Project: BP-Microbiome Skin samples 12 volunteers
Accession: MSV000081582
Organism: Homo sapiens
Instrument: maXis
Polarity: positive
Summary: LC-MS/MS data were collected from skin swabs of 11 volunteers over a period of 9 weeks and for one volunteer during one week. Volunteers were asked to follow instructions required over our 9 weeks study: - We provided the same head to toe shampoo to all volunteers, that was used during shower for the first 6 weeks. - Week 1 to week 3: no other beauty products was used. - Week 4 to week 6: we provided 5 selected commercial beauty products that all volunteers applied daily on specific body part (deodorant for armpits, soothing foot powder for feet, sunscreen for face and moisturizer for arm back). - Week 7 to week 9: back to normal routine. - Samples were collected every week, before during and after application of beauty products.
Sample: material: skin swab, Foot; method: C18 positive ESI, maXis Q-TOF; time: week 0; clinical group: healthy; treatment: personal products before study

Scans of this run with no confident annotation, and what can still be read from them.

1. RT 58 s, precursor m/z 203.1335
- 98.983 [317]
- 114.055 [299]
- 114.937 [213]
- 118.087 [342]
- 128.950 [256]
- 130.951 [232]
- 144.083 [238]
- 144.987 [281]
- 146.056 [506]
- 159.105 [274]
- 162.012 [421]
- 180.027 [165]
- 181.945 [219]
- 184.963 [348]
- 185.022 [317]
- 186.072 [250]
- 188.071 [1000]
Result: No confident match or formula.

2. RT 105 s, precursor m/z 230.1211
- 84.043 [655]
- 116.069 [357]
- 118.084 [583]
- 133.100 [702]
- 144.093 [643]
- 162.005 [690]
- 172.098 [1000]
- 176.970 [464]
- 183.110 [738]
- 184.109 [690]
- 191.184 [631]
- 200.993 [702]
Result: Best ion formula, uncertain: C10H17N2O4+. The selected precursor is its M+1 isotope peak.

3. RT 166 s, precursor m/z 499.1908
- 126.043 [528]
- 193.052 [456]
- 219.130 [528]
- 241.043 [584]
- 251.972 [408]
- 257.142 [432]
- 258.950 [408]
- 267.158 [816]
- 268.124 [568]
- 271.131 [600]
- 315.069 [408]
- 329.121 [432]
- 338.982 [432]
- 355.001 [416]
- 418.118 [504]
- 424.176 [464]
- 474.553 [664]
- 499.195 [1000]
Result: Best ion formula, uncertain: C25H32NaO9+. Another ion of the same compound would help confirm this. Much of the strong signal is not assigned to this ion.

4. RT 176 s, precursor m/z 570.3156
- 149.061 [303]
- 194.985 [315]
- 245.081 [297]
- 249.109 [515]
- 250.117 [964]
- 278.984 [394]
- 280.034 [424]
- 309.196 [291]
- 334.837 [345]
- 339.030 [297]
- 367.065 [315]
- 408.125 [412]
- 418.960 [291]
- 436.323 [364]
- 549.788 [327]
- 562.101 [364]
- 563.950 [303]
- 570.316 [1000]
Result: Candidate ion formulas, none certain: C27H50NNaO8P+ (57% of fragment height).

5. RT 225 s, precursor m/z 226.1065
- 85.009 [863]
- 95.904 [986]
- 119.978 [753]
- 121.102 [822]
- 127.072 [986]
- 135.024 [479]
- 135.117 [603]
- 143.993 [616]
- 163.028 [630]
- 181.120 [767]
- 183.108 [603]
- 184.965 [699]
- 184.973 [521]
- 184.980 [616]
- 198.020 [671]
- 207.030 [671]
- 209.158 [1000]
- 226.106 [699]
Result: Fragments with one fitting formula: 121.102 C9H13+.

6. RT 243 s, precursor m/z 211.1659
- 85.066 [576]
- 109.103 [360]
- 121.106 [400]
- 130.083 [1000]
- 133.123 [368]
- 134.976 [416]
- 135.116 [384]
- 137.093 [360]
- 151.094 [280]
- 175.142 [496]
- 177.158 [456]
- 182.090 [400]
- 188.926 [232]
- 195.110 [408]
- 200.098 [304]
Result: Fragments with one fitting formula: 133.123 C7H17O2+.

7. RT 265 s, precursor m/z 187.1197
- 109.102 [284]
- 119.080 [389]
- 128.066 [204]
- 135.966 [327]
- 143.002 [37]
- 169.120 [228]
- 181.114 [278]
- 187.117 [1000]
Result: Fragments with one fitting formula: 109.102 C8H13+.

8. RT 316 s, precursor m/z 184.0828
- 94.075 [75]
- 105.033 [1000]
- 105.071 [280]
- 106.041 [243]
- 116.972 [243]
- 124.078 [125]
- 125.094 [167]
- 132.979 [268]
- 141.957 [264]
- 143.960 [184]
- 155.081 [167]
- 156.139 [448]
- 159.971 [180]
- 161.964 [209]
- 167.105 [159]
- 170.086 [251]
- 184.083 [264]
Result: Unknown.

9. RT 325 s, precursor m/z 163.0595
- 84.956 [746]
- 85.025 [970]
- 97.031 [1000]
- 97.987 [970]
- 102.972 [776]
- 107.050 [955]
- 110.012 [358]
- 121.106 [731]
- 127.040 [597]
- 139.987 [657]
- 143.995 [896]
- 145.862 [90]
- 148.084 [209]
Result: Best ion formula, uncertain: C6H11O5+. Possibly formed in the source. Much of the strong signal is not assigned to this ion.

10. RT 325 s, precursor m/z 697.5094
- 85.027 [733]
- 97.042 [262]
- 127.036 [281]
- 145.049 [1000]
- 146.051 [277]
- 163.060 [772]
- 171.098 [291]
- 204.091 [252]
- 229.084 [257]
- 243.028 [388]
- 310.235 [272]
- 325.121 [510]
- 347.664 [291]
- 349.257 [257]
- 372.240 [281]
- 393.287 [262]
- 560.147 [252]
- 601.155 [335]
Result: Best ion formula, uncertain: C36H73O12+. Another ion of the same compound would help confirm this. Much of the strong signal is not assigned to this ion.

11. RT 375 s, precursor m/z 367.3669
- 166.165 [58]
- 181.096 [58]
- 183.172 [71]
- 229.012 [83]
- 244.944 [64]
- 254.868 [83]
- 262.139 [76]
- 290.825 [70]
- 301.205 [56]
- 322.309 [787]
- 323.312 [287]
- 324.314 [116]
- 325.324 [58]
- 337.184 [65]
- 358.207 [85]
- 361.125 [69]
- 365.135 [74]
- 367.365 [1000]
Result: Losses from the precursor: C2H7N to 322.309.

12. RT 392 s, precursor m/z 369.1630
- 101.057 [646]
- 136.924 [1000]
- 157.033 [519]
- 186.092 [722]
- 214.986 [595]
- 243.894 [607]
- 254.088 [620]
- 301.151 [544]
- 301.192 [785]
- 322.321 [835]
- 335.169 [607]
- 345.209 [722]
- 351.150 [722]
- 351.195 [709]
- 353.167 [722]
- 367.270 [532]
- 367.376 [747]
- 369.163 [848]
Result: Losses from the precursor: H2O to 351.150.

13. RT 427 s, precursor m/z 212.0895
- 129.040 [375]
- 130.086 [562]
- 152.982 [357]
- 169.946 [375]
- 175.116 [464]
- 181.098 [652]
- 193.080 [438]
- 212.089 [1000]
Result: Best ion formula, uncertain: C8H15NNaO4+. Another ion of the same compound would help confirm this.

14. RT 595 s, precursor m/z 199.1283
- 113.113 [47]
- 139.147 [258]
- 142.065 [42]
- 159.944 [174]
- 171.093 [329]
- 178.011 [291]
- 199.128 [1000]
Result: Unknown.

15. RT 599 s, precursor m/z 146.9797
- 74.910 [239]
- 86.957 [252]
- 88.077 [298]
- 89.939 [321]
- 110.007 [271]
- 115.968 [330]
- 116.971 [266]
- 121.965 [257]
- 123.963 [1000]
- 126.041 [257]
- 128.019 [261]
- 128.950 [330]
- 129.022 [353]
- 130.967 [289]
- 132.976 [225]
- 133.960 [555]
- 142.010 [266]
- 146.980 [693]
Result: Losses from the precursor: C2H4O2 to 86.957.
